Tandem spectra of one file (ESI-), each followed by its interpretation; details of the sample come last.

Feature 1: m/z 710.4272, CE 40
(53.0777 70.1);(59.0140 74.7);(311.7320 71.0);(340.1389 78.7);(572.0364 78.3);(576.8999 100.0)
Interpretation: Ion formula probably C34H65NO12P-. This ion alone may not settle the call. Some main peaks are unassigned, so the spectrum may be mixed. Elutes at 894 s.

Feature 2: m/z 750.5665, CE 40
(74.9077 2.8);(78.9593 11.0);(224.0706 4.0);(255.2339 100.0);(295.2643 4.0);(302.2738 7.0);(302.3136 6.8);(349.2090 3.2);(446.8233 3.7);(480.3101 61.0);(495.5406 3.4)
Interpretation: Ion formula probably C40H81NO9P-. Elutes at 896 s.
Peaks: 480.3101: C23H47NO7P- | 255.2339: C16H31O2- | 78.9593: O3P-

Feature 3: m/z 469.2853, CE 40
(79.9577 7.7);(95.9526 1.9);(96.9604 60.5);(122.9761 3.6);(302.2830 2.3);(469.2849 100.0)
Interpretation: [M-H]- of C22H46O8S; a weak lead is CCCCCCCCCCCCCCOCCOCCOCCOCCOS(=O)(=O)O or something close to it. Elutes at 890 s.
Possible structures for C22H46O8S [M-H]- (probability): CCCCCCCCCCCCCCOCCOCCOCCOCCOS(=O)(=O)O, p=0.51 | something else, p=0.49
Peaks: 469.2849: precursor | 122.9761: C2H3O4S- | 96.9604: HO4S-

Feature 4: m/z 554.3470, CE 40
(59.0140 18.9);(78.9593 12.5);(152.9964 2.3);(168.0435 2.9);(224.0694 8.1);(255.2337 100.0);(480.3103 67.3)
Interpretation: Probably LPC 16:0, C24H50NO7P, as [M+CH3COO]-. Elutes at 887 s.
Peaks: 480.3103: C23H47NO7P- loss of C3H6O2 | 255.2337: C16H31O2- | 224.0694: C7H15NO5P- | 78.9593: O3P- | 59.0140: C2H3O2-

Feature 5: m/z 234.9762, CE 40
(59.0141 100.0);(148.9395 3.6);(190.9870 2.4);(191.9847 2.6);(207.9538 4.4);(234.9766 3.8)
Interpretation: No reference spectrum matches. Candidate ion formulas, none certain: C6H4ClN2O6- (67% of fragment height). Elutes at 888 s.

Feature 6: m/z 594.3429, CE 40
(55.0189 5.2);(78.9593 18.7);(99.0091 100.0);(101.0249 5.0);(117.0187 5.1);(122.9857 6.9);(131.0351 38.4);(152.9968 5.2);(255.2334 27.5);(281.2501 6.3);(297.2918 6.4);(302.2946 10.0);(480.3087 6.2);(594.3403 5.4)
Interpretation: Probably PC 20:1;O2, C28H54NO10P, as [M-H]-. Elutes at 892 s.
Peaks: 594.3403: precursor | 281.2501: C18H33O2- | 255.2334: C16H31O2- | 152.9968: C3H6O5P- | 131.0351: C5H7O4- | 122.9857: C2H4O4P- | 117.0187: C4H5O4- | 101.0249: C4H5O3- | 99.0091: C4H3O3- | 78.9593: O3P- | 55.0189: C3H3O-

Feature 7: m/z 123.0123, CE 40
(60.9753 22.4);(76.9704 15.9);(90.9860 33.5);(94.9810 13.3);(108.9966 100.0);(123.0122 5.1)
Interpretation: Ion formula probably C3H7O3S-. Elutes at 890 s.
Peaks: 123.0122: precursor | 108.9966: C2H5O3S- loss of CH2 | 94.9810: CH3O3S- loss of C2H4 | 90.9860: C2H3O2S- loss of CH4O | 76.9704: CHO2S- loss of C2H6O | 60.9753: CHOS- loss of C2H6O2

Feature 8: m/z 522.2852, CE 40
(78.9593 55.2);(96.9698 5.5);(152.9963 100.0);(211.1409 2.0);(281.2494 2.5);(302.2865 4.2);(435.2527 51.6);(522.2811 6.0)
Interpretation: Probably LPS 18:1, C24H46NO9P, as [M-H]-. Elutes at 888 s.
Peaks: 522.2811: precursor | 435.2527: C21H40O7P- loss of C3H5NO2 | 302.2865: C21H36N- | 152.9963: C3H6O5P- | 96.9698: H2O4P- | 78.9593: O3P-

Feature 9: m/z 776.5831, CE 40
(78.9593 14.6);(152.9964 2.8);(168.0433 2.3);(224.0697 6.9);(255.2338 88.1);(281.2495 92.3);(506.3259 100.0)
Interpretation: Ion formula probably C42H83NO9P-. Elutes at 896 s.
Peaks: 506.3259: C25H49NO7P- | 281.2495: C18H33O2- | 255.2338: C16H31O2- | 224.0697: C7H15NO5P- | 78.9593: O3P-

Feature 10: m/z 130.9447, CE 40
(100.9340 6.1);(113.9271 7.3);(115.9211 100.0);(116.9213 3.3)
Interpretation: Reads as inorganic or metal-containing ion. Elutes at 885 s.

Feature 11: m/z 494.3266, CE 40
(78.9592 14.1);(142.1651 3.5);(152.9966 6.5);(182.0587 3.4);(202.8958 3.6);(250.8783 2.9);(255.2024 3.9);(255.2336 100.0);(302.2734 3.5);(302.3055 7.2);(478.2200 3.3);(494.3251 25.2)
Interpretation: C24H49NO7P-; most likely C24H50NO7P as [M-H]-. No structure assigned. Class: Glycerophospholipids. Elutes at 890 s.
Peaks: 494.3251: precursor | 255.2336: C16H31O2- | 152.9966: C3H6O5P- | 78.9592: O3P-

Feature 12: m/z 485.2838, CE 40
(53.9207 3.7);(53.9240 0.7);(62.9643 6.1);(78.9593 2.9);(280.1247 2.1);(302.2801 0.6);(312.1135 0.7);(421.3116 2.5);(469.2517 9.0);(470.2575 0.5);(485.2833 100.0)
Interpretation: [M-H]- of C29H43O4P; best candidate, uncertain: CC(C)(C)c1cc2c(c(C(C)(C)C)c1)OP(=O)(O)Oc1c(cc(C(C)(C)C)cc1C(C)(C)C)C2. Class: Organic phosphoric acids and derivatives. Elutes at 883 s.
Possible structures for C29H43O4P [M-H]- (probability): CC(C)(C)c1cc2c(c(C(C)(C)C)c1)OP(=O)(O)Oc1c(cc(C(C)(C)C)cc1C(C)(C)C)C2, p=0.66 | something else, p=0.34
Peaks: 485.2833: precursor | 469.2517: C28H38O4P- loss of CH4 | 280.1247: C15H21O3P-• | 78.9593: O3P-

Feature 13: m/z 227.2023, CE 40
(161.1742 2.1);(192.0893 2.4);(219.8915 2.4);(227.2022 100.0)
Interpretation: Composition C14H27O2-; not identified further. Elutes at 889 s.

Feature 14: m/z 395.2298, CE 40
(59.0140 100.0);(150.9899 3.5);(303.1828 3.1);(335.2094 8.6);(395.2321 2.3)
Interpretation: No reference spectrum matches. Candidate ion formulas, none certain: C18H35O9- (82% of fragment height). Under C18H35O9-: assigned ions: 335.2094 C16H31O7-, 59.0140 C2H3O2-. Elutes at 893 s.

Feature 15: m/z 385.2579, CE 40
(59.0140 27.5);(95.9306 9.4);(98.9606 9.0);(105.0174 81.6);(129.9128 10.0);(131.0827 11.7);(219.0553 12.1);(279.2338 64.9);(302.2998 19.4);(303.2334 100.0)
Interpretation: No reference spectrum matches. Formula: undetermined. Elutes at 887 s.

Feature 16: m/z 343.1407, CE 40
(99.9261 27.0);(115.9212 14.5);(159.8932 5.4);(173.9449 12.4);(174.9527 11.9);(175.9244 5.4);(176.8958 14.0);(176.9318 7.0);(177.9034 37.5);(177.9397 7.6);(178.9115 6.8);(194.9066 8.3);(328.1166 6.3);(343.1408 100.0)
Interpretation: Reads as metal adduct ion. Elutes at 889 s.

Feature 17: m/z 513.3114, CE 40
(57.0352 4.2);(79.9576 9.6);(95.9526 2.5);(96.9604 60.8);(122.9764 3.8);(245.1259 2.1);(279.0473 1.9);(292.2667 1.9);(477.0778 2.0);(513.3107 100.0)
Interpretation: [M-H]- of C24H50O9S; a weak lead is CCCCCCCCCCCCCCOCCOCCOCCOCCOCCOS(=O)(=O)O or something close to it. Elutes at 890 s.
Possible structures for C24H50O9S [M-H]- (probability): CCCCCCCCCCCCCCOCCOCCOCCOCCOCCOS(=O)(=O)O, p=0.26 | CCCCCCCCCCCCOCC(C)OCC(C)OCCOCCOCCOS(=O)(=O)O (in silico), p=0.04 | something else, p=0.70
Peaks: 513.3107: precursor | 122.9764: C2H3O4S- | 96.9604: HO4S- | 57.0352: C3H5O-

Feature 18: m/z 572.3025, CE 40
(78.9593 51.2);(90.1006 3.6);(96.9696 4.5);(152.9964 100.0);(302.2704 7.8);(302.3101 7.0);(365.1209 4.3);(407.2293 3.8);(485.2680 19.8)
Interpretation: Tentatively the lipid LPS 22:4 (C28H48NO9P, [M-H]-). Elutes at 889 s.
Peaks: 485.2680: C25H42O7P- loss of C3H5NO2 | 302.2704: C17H36NO3- | 152.9964: C3H6O5P- | 96.9696: H2O4P- | 78.9593: O3P-

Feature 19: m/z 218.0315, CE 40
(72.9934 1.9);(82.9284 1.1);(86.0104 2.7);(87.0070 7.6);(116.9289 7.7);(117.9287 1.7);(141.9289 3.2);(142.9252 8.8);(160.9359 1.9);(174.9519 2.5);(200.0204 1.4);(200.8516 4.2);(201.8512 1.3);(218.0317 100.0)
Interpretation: Reads as inorganic or metal-containing ion. Elutes at 885 s.

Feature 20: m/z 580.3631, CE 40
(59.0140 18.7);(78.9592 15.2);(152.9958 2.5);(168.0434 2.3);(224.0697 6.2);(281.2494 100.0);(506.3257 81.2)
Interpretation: Tentatively the lipid LPC 18:1 (C26H52NO7P, [M+CH3COO]-). Elutes at 896 s.
Peaks: 506.3257: C25H49NO7P- loss of C3H6O2 | 281.2494: C18H33O2- | 224.0697: C7H15NO5P- | 78.9592: O3P- | 59.0140: C2H3O2-

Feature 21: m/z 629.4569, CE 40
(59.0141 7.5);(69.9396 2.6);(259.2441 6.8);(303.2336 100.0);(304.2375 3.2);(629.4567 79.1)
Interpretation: Ion formula probably C40H62NaO4-. This ion alone may not settle the call. Elutes at 883 s.
Peaks: 629.4567: precursor | 303.2336: C20H31O2- | 259.2441: C19H31- | 59.0141: C2H3O2-

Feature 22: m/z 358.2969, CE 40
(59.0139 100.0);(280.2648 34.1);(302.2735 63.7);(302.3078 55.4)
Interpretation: Ion formula probably C20H40NO4-. Elutes at 891 s.
Peaks: 302.3078: C18H40NO2- loss of C2O2 | 280.2648: C18H34NO- loss of C2H6O3 | 59.0139: C2H3O2-

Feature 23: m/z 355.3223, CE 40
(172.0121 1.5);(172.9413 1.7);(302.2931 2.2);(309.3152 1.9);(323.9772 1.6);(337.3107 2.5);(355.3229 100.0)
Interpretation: Ion formula probably C22H43O3-. Elutes at 891 s.

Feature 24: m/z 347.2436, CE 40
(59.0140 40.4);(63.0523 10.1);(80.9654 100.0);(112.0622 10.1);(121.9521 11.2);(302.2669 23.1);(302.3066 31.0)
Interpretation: Ion formula probably C18H35O6-. This scan alone may not settle the call. Some main peaks are unassigned, so the spectrum may be mixed. Elutes at 890 s.

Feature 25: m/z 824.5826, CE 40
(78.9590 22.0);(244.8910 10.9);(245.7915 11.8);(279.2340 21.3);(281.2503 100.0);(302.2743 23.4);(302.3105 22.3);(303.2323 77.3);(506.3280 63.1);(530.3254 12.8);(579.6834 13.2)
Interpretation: Ion formula probably C46H83NO9P-. Elutes at 886 s.
Peaks: 530.3254: C27H49NO7P- | 506.3280: C25H49NO7P- | 281.2503: C18H33O2- | 279.2340: C18H31O2- | 78.9590: O3P-

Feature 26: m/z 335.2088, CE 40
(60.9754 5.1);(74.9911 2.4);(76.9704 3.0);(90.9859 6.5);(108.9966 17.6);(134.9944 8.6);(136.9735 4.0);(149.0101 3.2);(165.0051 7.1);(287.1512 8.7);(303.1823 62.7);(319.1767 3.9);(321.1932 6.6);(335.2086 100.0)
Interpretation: Ion formula probably C16H31O7-. This ion alone may not settle the call. Elutes at 891 s.
Peaks: 335.2086: precursor | 321.1932: C15H29O7- loss of CH2 | 319.1767: C15H27O7- loss of CH4 | 303.1823: C15H27O6- loss of CH4O | 287.1512: C14H23O6- loss of C2H8O | 165.0051: C4H5O7- | 149.0101: C4H5O6- | 136.9735: C2HO7- | 134.9944: C3H3O6-

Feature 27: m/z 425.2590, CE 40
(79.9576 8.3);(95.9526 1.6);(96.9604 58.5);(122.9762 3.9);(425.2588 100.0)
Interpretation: [M-H]- of C20H42O7S; a weak lead is 2-[2-(2-tetradecoxyethoxy)ethoxy]ethyl hydrogen sulfate, CCCCCCCCCCCCCCOCCOCCOCCOS(=O)(=O)O or something close to it. Elutes at 886 s.
Possible structures for C20H42O7S [M-H]- (probability): 2-[2-(2-tetradecoxyethoxy)ethoxy]ethyl hydrogen sulfate, CCCCCCCCCCCCCCOCCOCCOCCOS(=O)(=O)O, p=0.51 | something else, p=0.49
Peaks: 425.2588: precursor | 122.9762: C2H3O4S- | 96.9604: HO4S-

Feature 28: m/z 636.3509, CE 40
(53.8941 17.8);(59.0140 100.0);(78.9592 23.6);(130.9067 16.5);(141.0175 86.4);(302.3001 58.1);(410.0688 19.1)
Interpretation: Ion formula probably C30H55NO11P-. This scan alone may not settle the call. Elutes at 892 s.

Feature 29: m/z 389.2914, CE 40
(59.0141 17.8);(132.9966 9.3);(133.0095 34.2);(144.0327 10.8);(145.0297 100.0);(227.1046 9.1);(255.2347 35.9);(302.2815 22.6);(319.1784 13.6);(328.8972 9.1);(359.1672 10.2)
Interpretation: Ion formula probably C21H41O6-. Elutes at 894 s.

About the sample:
Mass spectrometer: Thermo Q Exactive HF hybrid Orbitrap
Run type: pooled QC
Run details: material: Brain cortex; chromatography: Reversed phase; Thermo Hypersil GOLD aQ (100 x 2.1mm,1.9um)
Dataset: Metabolic analysis of Anterior Cingulate Cortex in two Autism Spectrum Disorder mouse models
